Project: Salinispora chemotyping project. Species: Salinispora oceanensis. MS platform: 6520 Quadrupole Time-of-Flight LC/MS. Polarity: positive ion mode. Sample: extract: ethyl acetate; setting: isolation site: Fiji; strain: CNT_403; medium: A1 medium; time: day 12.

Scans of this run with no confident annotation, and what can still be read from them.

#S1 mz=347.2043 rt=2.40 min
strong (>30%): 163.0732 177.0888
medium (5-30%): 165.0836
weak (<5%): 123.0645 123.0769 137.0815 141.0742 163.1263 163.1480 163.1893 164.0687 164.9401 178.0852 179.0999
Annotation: [M+H]+ of C13H26N6O5; best candidate, uncertain: COCNc1nc(N(COC)COC)nc(N(COC)COC)n1. A better scan would help confirm this.
Possible structures for C13H26N6O5 [M+H]+ (probability): COCNc1nc(N(COC)COC)nc(N(COC)COC)n1 0.63 | other 0.37
Peaks: m/z 123.0645 C4H11O4+ | m/z 163.0732 C6H7N6+ (loss of C7H20O5) | m/z 177.0888 C7H9N6+ (loss of C6H18O5)

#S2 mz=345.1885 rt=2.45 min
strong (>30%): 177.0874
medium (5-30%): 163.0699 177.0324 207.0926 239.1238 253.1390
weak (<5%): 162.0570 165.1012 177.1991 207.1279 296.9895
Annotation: Best ion formula, uncertain: C13H25N6O5+. Another ion of the same compound would help confirm this.
Peaks: m/z 239.1238 C9H15N6O2+ (loss of C4H10O3) | m/z 253.1390 C10H17N6O2+ (loss of C3H8O3)

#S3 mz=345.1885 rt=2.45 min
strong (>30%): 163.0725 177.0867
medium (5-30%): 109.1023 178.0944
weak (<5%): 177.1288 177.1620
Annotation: Best ion formula, uncertain: C13H25N6O5+. Another ion of the same compound would help confirm this.
Peaks: m/z 163.0725 C6H7N6+ (loss of C7H18O5)

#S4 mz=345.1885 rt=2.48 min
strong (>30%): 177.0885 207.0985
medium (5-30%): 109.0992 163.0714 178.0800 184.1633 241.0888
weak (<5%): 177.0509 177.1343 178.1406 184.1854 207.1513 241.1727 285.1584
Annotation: Unassigned.

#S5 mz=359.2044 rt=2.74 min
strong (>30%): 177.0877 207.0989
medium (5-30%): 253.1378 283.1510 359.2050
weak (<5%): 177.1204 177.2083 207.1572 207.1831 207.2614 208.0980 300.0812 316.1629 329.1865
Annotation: Ion formula C14H27N6O5+; adduct and structure open. Class: Organonitrogen compounds.
Possible structures for C14H28N6O6 [M+H-H2O]+ (probability): COCN(CO)c1nc(N(COC)COC)nc(N(COC)COC)n1 0.30 | other 0.70
Peaks: m/z 207.0989 C10H13N3O2+• | m/z 208.0980 C11H14NO3+ (loss of C3H13N5O2) | m/z 283.1510 C11H19N6O3+ (loss of C3H8O2) | m/z 359.2050 C14H27N6O5+ (precursor)

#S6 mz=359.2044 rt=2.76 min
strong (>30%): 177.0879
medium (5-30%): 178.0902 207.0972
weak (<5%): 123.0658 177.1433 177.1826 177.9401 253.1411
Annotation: Ion formula C14H27N6O5+; adduct and structure open. Class: Organonitrogen compounds. A better scan would help confirm this.
Possible structures for C14H28N6O6 [M+H-H2O]+ (probability): COCN(CO)c1nc(N(COC)COC)nc(N(COC)COC)n1 0.30 | other 0.70
Peaks: m/z 207.0972 C7H15N2O5+ (loss of C7H12N4)

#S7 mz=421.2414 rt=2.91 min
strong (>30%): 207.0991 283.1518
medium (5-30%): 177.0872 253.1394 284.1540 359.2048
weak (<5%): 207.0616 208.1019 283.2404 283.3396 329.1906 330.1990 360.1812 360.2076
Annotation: [M+H]+ of C16H32N6O7, probably COCOCN(COC)c1nc(N(COC)COC)nc(N(COC)COC)n1. Class: Organonitrogen compounds.
Possible structures for C16H32N6O7 [M+H]+ (probability): COCOCN(COC)c1nc(N(COC)COC)nc(N(COC)COC)n1 0.74 | other 0.26
Peaks: m/z 207.0991 C8H11N6O+ | m/z 253.1394 C9H21N2O6+ (loss of C7H12N4O) | m/z 359.2048 C14H27N6O5+ (piece *CN(COC)c1nc(N(COC)COC)nc(N(COC)COC)n1)

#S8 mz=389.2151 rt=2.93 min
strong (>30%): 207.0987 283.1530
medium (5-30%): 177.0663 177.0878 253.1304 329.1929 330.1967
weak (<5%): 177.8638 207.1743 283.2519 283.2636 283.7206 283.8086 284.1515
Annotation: C15H29N6O6+; most likely C15H28N6O6 as [M+H]+. No structure assigned.
Possible structures for C15H28N6O6 [M+H]+ (probability): COCN(COC)c1nc(N(COC)COC)nc(N2COC(C)OC2)n1 0.09 | COCN(CC=O)c1nc(N(COC)COC)nc(N(COC)COC)n1 0.06 | other 0.85
Peaks: m/z 177.0663 C9H9N2O2+ | m/z 283.1530 C13H21N3O4+• | m/z 329.1929 C13H25N6O4+ (loss of C2H4O2)

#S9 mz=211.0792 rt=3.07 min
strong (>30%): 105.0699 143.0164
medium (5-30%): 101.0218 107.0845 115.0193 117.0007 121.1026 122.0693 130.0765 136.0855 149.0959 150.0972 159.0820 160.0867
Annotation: C11H15O2S+; most likely C11H14O2S as [M+H]+. No structure assigned.
Possible structures for C11H14O2S [M+H]+ (probability): Lopac-T-9567, C=CC(C)=CC1(C)SC(=O)C(C)=C1O 0.34 | other 0.66
Peaks: m/z 105.0699 C8H9+ (loss of C3H6O2S) | m/z 107.0845 C8H11+ (loss of C3H4O2S) | m/z 117.0007 C4H5O2S+ (loss of C7H10) | m/z 130.0765 C10H10+• | m/z 143.0164 C6H7O2S+ (loss of C5H8) | m/z 149.0959 C10H13O+ (loss of CH2OS)

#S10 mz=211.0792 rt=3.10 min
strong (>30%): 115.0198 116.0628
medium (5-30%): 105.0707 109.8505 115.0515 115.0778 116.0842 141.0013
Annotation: Best ion formula, uncertain: C11H15O2S+. A better scan would help confirm this.
Possible structures for C11H14O2S [M+H]+ (probability): Lopac-T-9567, C=CC(C)=CC1(C)SC(=O)C(C)=C1O 0.21 | other 0.79
Peaks: m/z 105.0707 C8H9+ (loss of C3H6O2S) | m/z 115.0198 C5H7OS+ (loss of C6H8O) | m/z 116.0628 C9H8+• | m/z 141.0013 C6H5O2S+ (loss of C5H10)

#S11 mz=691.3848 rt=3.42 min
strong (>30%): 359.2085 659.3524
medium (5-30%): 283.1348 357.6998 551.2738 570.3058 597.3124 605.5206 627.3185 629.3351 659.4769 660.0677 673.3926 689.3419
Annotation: Best ion formula, uncertain: C42H51N4O5+. A better scan would help confirm this.

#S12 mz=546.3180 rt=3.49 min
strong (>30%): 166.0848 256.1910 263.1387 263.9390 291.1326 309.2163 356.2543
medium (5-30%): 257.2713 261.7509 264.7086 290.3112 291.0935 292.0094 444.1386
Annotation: Formula candidates: C27H49NO8P+ (69% of fragment height).

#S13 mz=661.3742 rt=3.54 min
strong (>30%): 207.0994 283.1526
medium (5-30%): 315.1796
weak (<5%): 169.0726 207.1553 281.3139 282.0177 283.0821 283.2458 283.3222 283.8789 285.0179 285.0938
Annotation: Best ion formula, uncertain: C40H53O8+.
Peaks: m/z 283.1526 C15H23O5+ | m/z 315.1796 C16H27O6+

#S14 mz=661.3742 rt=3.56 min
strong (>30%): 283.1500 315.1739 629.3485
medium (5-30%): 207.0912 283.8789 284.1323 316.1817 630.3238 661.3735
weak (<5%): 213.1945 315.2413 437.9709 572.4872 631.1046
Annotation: Best ion formula, uncertain: C40H53O8+. A better scan would help confirm this.
Peaks: m/z 315.1739 C23H23O+ | m/z 316.1817 C23H24O+• | m/z 629.3485 C39H49O7+ (loss of CH4O) | m/z 661.3735 C40H53O8+ (precursor)

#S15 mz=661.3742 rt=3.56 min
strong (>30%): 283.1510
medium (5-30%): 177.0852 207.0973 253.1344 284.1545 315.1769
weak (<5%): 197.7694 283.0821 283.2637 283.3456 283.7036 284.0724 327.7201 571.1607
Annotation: Best ion formula, uncertain: C40H53O8+. A better scan would help confirm this. Much of the strong signal is not assigned to this ion.
